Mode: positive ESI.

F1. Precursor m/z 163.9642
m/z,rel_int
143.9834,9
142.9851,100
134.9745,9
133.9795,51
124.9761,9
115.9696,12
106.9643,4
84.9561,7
Reads as inorganic or metal-containing ion. Retention 0.2 min.

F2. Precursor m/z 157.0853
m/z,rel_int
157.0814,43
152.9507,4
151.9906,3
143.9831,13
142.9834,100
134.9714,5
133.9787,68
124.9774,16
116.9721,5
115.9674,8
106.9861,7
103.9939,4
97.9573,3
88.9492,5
Reads as inorganic or metal-containing ion. Retention 1.2 min.

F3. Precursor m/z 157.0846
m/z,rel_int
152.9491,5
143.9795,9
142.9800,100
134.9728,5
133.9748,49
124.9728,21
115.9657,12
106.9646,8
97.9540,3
Reads as inorganic or metal-containing ion. Retention 1.7 min.

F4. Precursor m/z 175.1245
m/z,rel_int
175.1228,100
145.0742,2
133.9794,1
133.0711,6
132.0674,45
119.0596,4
[M+H]+ of C11H14N2, probably 2-Butyl-1H-benzimidazole, CCCCc1nc2ccccc2[nH]1. Likely class: Benzimidazoles. Retention 2.6 min.
Peak assignments: 119.0596 = C7H7N2+ (piece *c1nc2ccccc2[nH]1); 145.0742 = C9H9N2+ loss of C2H6; 175.1228 = precursor
Chance of each structure for C11H14N2 [M+H]+: 2-Butyl-1H-benzimidazole, CCCCc1nc2ccccc2[nH]1 0.81; none of these 0.19

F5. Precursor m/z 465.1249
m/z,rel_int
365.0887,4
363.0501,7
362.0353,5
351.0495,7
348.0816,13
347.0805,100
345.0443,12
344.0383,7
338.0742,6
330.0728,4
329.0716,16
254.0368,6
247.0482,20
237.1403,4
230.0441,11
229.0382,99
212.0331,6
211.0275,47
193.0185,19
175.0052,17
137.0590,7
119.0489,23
Candidate ion formulas, none certain: C22H25O9S+ (score 0.21, explains 97%). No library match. Retention 3.9 min.

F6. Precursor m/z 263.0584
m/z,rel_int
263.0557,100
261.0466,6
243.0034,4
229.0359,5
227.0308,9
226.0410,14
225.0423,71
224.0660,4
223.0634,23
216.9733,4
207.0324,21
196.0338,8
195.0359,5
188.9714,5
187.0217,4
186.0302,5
Reads as siloxane background ion. Retention 4.8 min.

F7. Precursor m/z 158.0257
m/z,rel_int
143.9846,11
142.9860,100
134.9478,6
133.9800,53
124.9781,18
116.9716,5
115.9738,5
Reads as inorganic or metal-containing ion. Retention 5.0 min.

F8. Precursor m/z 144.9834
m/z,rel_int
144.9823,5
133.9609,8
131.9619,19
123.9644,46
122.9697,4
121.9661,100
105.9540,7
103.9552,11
Reads as inorganic or metal-containing ion. A better scan would help confirm this. Retention 9.2 min.

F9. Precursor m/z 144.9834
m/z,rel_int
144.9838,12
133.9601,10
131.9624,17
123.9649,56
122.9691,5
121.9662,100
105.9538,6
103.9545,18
Reads as inorganic or metal-containing ion. A better scan would help confirm this. Retention 9.7 min.

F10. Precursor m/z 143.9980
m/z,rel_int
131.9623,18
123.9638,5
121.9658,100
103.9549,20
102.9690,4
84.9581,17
Reads as inorganic or metal-containing ion. Retention 10.1 min.
